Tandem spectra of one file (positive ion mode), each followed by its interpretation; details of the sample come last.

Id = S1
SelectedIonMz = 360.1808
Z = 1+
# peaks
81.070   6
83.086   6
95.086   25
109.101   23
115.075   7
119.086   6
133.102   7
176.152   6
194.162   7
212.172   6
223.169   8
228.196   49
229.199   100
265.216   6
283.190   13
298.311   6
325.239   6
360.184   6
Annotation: Tentative composition C20H26NO5+. A better scan would help confirm this. Some main peaks are unassigned, so the spectrum may be mixed. Retention time: 10.0 min.

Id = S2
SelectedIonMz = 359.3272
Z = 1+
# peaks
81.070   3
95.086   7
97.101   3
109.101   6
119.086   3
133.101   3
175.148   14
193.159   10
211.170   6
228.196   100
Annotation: Tentative composition C20H43N2O3+. The call may need more than this one scan. Estimated probability 0.54. Retention time: 10.0 min.
Annotated peaks: 95.086 = C7H11+; 109.101 = C8H13+; 175.148 = C13H19+ (C7H24N2O3 lost); 193.159 = C13H21O+ (C7H22N2O2 lost); 228.196 = C13H26NO2+ (C7H17NO lost)

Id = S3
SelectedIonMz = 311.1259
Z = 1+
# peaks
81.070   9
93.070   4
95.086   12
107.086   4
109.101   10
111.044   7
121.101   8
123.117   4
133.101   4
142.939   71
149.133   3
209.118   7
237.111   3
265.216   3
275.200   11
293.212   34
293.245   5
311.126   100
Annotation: Fragments with one fitting formula: 133.101 C10H13+, 123.117 C9H15+, 121.101 C9H13+, 109.101 C8H13+, 107.086 C8H11+, 95.086 C7H11+, 93.070 C7H9+, 81.070 C6H9+. Retention time: 10.1 min.

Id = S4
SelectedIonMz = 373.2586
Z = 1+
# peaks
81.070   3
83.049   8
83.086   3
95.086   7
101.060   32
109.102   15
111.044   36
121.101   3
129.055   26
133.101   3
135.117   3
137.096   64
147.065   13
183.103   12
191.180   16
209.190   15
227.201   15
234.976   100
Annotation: Likely formula C20H36O6 ([M+H]+, ion C20H37O6+). Estimated probability 0.78. Retention time: 10.1 min.
Annotated peaks: 83.049 = C5H7O+; 95.086 = C7H11+; 101.060 = C5H9O2+; 109.102 = C8H13+; 111.044 = C6H7O2+; 129.055 = C6H9O3+; 137.096 = C9H13O+; 147.065 = C6H11O4+; 183.103 = C10H15O3+ (C10H22O3 lost); 191.180 = C14H23+ (C6H14O6 lost); 209.190 = C14H25O+ (C6H12O5 lost); 227.201 = C14H27O2+ (C6H10O4 lost)

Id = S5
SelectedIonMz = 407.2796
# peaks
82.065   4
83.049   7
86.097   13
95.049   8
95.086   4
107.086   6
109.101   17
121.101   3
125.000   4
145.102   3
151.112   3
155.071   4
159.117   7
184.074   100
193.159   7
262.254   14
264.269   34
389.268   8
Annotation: Fragments with one fitting formula: 159.117 C12H15+, 109.101 C8H13+, 107.086 C8H11+, 86.097 C5H12N+, 83.049 C5H7O+. Retention time: 10.2 min.

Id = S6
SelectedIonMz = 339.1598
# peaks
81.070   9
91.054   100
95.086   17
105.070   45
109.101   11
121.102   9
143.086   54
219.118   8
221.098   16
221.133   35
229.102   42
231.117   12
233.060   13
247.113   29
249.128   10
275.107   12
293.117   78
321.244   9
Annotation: Likely formula C21H22O4 ([M+H]+, ion C21H23O4+). Estimated probability 0.87. Retention time: 10.2 min.
Annotated peaks: 81.070 = C6H9+; 91.054 = C7H7+; 95.086 = C7H11+; 105.070 = C8H9+; 109.101 = C8H13+; 121.102 = C9H13+; 143.086 = C11H11+ (C10H12O4 lost); 219.118 = C17H15+ (C4H8O4 lost); 221.133 = C17H17+ (C4H6O4 lost); 229.102 = C18H13+ (C3H10O4 lost); 231.117 = C18H15+ (C3H8O4 lost); 247.113 = C18H15O+ (C3H8O3 lost); 249.128 = C18H17O+ (C3H6O3 lost); 275.107 = C19H15O2+ (C2H8O2 lost); 293.117 = C19H17O3+ (C2H6O lost)

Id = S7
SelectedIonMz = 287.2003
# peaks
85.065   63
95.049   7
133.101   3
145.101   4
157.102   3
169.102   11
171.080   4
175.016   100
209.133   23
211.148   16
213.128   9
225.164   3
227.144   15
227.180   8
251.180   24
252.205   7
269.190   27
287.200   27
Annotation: Likely formula C19H26O2 ([M+H]+, ion C19H27O2+). Estimated probability 0.83. Retention time: 10.2 min.
Annotated peaks: 85.065 = C5H9O+; 95.049 = C6H7O+ (C13H20O lost); 169.102 = C13H13+ (C6H14O2 lost); 171.080 = C12H11O+ (C7H16O lost); 209.133 = C16H17+ (C3H10O2 lost); 211.148 = C16H19+ (C3H8O2 lost); 213.128 = C15H17O+ (C4H10O lost); 227.144 = C16H19O+ (C3H8O lost); 227.180 = C17H23+ (C2H4O2 lost); 251.180 = C19H23+ (2 H2O lost); 269.190 = C19H25O+ (H2O lost); 287.200 = precursor
Chance of each structure for C19H26O2 [M+H]+: CC12CCC3C(=CC=C4CC(O)CCC43C)C1CCC2=O (0.07); 19-Nor-4-hydroxyabieta-8,11,13-trien-7-one, CC(C)c1ccc2c(c1)C(=O)CC1C(C)(O)CCCC21C (0.04); something else (0.89)

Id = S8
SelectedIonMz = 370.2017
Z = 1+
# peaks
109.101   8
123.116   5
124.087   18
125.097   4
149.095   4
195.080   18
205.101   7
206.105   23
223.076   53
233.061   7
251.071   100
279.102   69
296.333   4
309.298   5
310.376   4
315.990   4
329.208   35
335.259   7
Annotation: Tentative composition C22H28NO4+. Some main peaks are unassigned, so the spectrum may be mixed. Retention time: 10.3 min.

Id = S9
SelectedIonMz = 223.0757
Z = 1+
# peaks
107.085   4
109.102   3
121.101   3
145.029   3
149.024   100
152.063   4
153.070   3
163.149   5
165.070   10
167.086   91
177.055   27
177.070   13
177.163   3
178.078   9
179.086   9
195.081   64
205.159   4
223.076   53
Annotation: The ion is C15H11O2+. Estimated probability 0.98. Retention time: 10.3 min.
Annotated peaks: 165.070 = C13H9+ (C2H2O2 lost); 167.086 = C13H11+ (C2O2 lost); 177.070 = C14H9+ (CH2O2 lost); 179.086 = C14H11+ (CO2 lost); 195.081 = C14H11O+ (CO lost); 223.076 = precursor

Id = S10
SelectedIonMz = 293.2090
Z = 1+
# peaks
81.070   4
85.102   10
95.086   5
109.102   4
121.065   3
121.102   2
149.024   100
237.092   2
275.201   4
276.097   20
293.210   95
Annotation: Tentative composition C16H30NaO3+. This ion alone may not settle the call. Retention time: 10.3 min.

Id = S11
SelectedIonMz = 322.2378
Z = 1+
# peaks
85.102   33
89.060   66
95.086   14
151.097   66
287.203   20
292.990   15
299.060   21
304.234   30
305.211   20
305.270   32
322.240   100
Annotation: Tentative composition C19H32NO3+. Retention time: 10.4 min.

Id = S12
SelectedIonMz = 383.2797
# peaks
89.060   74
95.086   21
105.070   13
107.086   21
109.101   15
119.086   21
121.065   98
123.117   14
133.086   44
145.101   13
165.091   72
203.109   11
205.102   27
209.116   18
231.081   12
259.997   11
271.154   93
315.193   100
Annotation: Likely formula C22H38O5 ([M+H]+, ion C22H39O5+). Estimated probability 0.92. Retention time: 10.4 min.
Annotated peaks: 95.086 = C7H11+; 105.070 = C8H9+; 107.086 = C8H11+; 109.101 = C8H13+; 119.086 = C9H11+; 121.065 = C8H9O+; 123.117 = C9H15+; 145.101 = C11H13+; 165.091 = C10H13O2+; 271.154 = C14H23O5+ (C8H16 lost)
Chance of each structure for C22H38O5 [M+H]+: Unoprostone, CCCCCCCC(=O)CCC1C(O)CC(O)C1CC=CCCCC(=O)O (0.13); something else (0.87)

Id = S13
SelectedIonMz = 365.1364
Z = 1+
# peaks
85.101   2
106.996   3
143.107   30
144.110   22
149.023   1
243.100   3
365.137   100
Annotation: Likely formula C20H22O5 ([M+Na]+, ion C20H22NaO5+). A better scan would help confirm this. Estimated probability 0.83. Retention time: 10.4 min.
Annotated peaks: 85.101 = C6H13+; 143.107 = C8H15O2+; 149.023 = C8H5O3+; 243.100 = C13H16NaO3+ (C7H6O2 lost); 365.137 = precursor

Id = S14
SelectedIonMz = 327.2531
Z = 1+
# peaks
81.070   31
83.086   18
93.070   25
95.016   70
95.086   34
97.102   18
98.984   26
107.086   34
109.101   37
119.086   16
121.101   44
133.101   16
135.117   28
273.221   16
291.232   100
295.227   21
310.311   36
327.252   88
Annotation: The ion is C19H35O4+. A better scan would help confirm this. Estimated probability 0.97. Retention time: 10.5 min.
Annotated peaks: 81.070 = C6H9+; 83.086 = C6H11+; 93.070 = C7H9+; 95.086 = C7H11+; 97.102 = C7H13+; 107.086 = C8H11+; 109.101 = C8H13+; 119.086 = C9H11+; 121.101 = C9H13+; 133.101 = C10H13+ (C9H22O4 lost); 135.117 = C10H15+ (C9H20O4 lost); 273.221 = C19H29O+ (3 H2O lost); 291.232 = C19H31O2+ (2 H2O lost); 295.227 = C18H31O3+ (CH4O lost); 327.252 = precursor

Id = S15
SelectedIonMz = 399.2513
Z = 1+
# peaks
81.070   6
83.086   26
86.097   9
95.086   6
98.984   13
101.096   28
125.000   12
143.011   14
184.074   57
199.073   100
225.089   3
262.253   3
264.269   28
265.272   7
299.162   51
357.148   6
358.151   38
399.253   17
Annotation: Formula candidates: C18H40O7P+ 0.50. If right, neutral C18H39O7P, [M+H]+. Assuming C18H40O7P+: peaks explained: 299.162 C12H28O6P+, 199.073 C6H16O5P+, 143.011 C2H8O5P+, 125.000 C2H6O4P+, 101.096 C6H13O+, 98.984 H4O4P+, 95.086 C7H11+, 83.086 C6H11+, 81.070 C6H9+. Retention time: 10.5 min.

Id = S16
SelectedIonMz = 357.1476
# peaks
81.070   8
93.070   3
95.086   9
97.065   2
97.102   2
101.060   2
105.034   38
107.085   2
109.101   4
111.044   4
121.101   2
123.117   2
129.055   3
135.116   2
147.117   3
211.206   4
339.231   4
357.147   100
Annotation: Fragments with one fitting formula: 147.117 C11H15+, 135.116 C10H15+, 129.055 C6H9O3+, 123.117 C9H15+, 121.101 C9H13+, 111.044 C6H7O2+, 109.101 C8H13+, 107.085 C8H11+, 101.060 C5H9O2+, 97.102 C7H13+, 97.065 C6H9O+, 95.086 C7H11+, 93.070 C7H9+, 81.070 C6H9+. Formula candidates: C24H21O3+ 0.12. Retention time: 10.5 min.

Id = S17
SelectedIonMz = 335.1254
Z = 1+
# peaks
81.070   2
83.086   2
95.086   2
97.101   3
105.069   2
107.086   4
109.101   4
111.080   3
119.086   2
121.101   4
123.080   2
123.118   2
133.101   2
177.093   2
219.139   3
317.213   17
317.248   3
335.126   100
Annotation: The ion is C19H20NaO4+. This ion alone may not settle the call. Estimated probability 0.98. Retention time: 10.5 min.
Annotated peaks: 81.070 = C6H9+; 83.086 = C6H11+; 95.086 = C7H11+; 97.101 = C7H13+; 105.069 = C8H9+; 107.086 = C8H11+; 109.101 = C8H13+; 111.080 = C7H11O+; 119.086 = C9H11+; 121.101 = C9H13+; 123.080 = C8H11O+; 123.118 = C9H15+; 133.101 = C10H13+; 335.126 = precursor

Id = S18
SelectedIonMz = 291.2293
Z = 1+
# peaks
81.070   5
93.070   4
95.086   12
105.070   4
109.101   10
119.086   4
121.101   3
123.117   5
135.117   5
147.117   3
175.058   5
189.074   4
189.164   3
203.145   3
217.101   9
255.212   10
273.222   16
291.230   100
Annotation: The ion is C17H32NaO2+. This ion alone may not settle the call. Retention time: 10.5 min.

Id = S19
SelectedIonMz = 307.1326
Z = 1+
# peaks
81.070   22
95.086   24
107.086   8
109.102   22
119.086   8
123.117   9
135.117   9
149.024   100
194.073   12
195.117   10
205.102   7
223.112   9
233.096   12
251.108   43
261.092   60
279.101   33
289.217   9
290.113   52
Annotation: Losses from the precursor: C2H4 to 279.101, C2H6O to 261.092. Fragments with one fitting formula: 135.117 C10H15+, 123.117 C9H15+, 119.086 C9H11+, 109.102 C8H13+, 107.086 C8H11+, 95.086 C7H11+, 81.070 C6H9+. Retention time: 10.6 min.

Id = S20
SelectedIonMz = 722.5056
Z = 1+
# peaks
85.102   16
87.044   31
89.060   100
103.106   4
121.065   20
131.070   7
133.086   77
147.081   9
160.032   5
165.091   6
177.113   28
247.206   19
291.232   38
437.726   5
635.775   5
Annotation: Tentatively CCCCCCCCCc1ccc(OCCOCCOCCOCCOCCOCCOCCOCCOCCOCCOCCO)cc1 or a related isomer (C37H68O12, [M+NH4]+). Estimated probability 0.52. Retention time: 10.6 min.
Annotated peaks: 85.102 = C6H13+; 87.044 = C4H7O2+; 89.060 = C4H9O2+; 121.065 = C8H9O+; 131.070 = C6H11O3+; 133.086 = C6H13O3+; 147.081 = C10H11O+; 165.091 = C10H13O2+; 177.113 = C8H17O4+; 247.206 = C17H27O+; 291.232 = C19H31O2+
Chance of each structure for C37H68O12 [M+NH4]+: CCCCCCCCCc1ccc(OCCOCCOCCOCCOCCOCCOCCOCCOCCOCCOCCO)cc1 (0.37); CCCCCCC(C)(C)c1ccc(OCCOCCOCCOCCOCCOCCOCCOCCOCCOCCOCCO)cc1 (0.11); CCC(C)CCC(CC)c1ccc(OCCOCCOCCOCCOCCOCCOCCOCCOCCOCCOCCO)cc1 (0.06); something else (0.46)

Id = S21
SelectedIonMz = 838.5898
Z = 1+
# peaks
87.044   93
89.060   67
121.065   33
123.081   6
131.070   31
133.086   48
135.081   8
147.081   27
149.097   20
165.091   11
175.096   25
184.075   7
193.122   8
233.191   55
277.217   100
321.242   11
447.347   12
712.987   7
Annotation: Tentative composition C43H84NO14+. Estimated probability 0.67. Retention time: 10.7 min.
Annotated peaks: 87.044 = C4H7O2+; 89.060 = C4H9O2+; 121.065 = C8H9O+; 123.081 = C8H11O+; 131.070 = C6H11O3+; 133.086 = C6H13O3+; 135.081 = C9H11O+; 147.081 = C10H11O+; 149.097 = C10H13O+; 165.091 = C10H13O2+; 175.096 = C8H15O4+; 193.122 = C12H17O2+; 233.191 = C16H25O+; 277.217 = C18H29O2+; 321.242 = C20H33O3+; 447.347 = C28H47O4+

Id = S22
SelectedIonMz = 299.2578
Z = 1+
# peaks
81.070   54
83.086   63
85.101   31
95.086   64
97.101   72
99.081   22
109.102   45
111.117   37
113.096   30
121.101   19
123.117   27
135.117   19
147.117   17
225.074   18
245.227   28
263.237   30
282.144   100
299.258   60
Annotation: Likely formula C18H34O3 ([M+H]+, ion C18H35O3+). Estimated probability 0.78. Retention time: 10.7 min.
Annotated peaks: 81.070 = C6H9+; 83.086 = C6H11+; 85.101 = C6H13+; 95.086 = C7H11+; 97.101 = C7H13+; 99.081 = C6H11O+; 109.102 = C8H13+ (C10H22O3 lost); 111.117 = C8H15+ (C10H20O3 lost); 113.096 = C7H13O+ (C11H22O2 lost); 121.101 = C9H13+ (C9H22O3 lost); 123.117 = C9H15+ (C9H20O3 lost); 135.117 = C10H15+ (C8H20O3 lost); 147.117 = C11H15+ (C7H20O3 lost); 245.227 = C18H29+ (3 H2O lost); 263.237 = C18H31O+ (2 H2O lost); 299.258 = precursor
Chance of each structure for C18H34O3 [M+H]+: FA 18:1+1O, CCCCCCCCC1OC1CCCCCCCC(=O)O (0.30); 10-Oxooctadecanoic acid, CCCCCCCCC(=O)CCCCCCCCC(=O)O (0.05); 12-Oxooctadecanoic acid, CCCCCCC(=O)CCCCCCCCCCC(=O)O (0.04); something else (0.61)

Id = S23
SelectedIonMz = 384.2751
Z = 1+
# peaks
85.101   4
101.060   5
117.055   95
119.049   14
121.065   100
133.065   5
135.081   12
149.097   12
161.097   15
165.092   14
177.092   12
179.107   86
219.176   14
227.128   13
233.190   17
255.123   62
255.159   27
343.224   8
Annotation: Likely formula C21H34O5 ([M+NH4]+, ion C21H38NO5+). A better scan would help confirm this. Estimated probability 0.83. Retention time: 10.8 min.
Annotated peaks: 85.101 = C6H13+; 101.060 = C5H9O2+; 117.055 = C5H9O3+; 119.049 = C8H7O+; 121.065 = C8H9O+; 133.065 = C9H9O+; 135.081 = C9H11O+; 149.097 = C10H13O+; 161.097 = C11H13O+; 165.092 = C10H13O2+; 177.092 = C11H13O2+; 179.107 = C11H15O2+; 219.176 = C15H23O+ (C6H15NO4 lost); 227.128 = C12H19O4+ (C9H19NO lost); 233.190 = C16H25O+ (C5H13NO4 lost); 255.123 = C13H19O5+ (C8H19N lost); 255.159 = C14H23O4+ (C7H15NO lost)

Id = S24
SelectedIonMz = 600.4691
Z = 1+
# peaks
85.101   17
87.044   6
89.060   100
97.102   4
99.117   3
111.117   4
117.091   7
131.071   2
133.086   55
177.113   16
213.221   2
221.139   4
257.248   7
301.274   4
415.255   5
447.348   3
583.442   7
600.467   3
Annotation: Tentatively CCCCCCCCCCOCC(C)OCC(C)OCCOCCOCCOCCOCCOCCOCCO or a related isomer (C30H62O10, [M+NH4]+). Likely class: Organooxygen compounds. Estimated probability 0.50. Retention time: 10.8 min.
Annotated peaks: 85.101 = C6H13+; 87.044 = C4H7O2+; 89.060 = C4H9O2+; 117.091 = C6H13O2+; 133.086 = C6H13O3+; 177.113 = C8H17O4+; 221.139 = C10H21O5+; 257.248 = C16H33O2+; 301.274 = C18H37O3+; 415.255 = C18H39O10+ (C12H27N lost); 583.442 = C30H63O10+ (NH3 lost); 600.467 = precursor
Chance of each structure for C30H62O10 [M+NH4]+: CCCCCCCCCCOCC(C)OCC(C)OCCOCCOCCOCCOCCOCCOCCO (0.50); Polidocanol, CCCCCCCCCCCCOCCOCCOCCOCCOCCOCCOCCOCCOCCO (0.03); something else (0.47)

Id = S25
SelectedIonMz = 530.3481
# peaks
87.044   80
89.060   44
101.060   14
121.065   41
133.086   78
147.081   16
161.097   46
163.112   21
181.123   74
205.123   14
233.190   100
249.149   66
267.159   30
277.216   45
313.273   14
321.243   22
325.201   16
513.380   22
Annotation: Fragments with one fitting formula: 163.112 C11H15O+, 133.086 C6H13O3+, 121.065 C8H9O+, 101.060 C5H9O2+, 89.060 C4H9O2+, 87.044 C4H7O2+. Often a marker: 133.086 (polyethylene glycol unit), 89.060 (polyethylene glycol unit); isomers are possible. Retention time: 10.9 min.

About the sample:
Source given for the study: environmental samples
Instrument: Q-Exactive
Preparation in this study: Dissolved organic matter extracts analysed by untargeted LC-MS/MS on a Q-Exactive instrument.
Method: Q-Exactive LC-MS/MS
Material: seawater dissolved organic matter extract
Data set: DOM Scripps Pier - 02162016
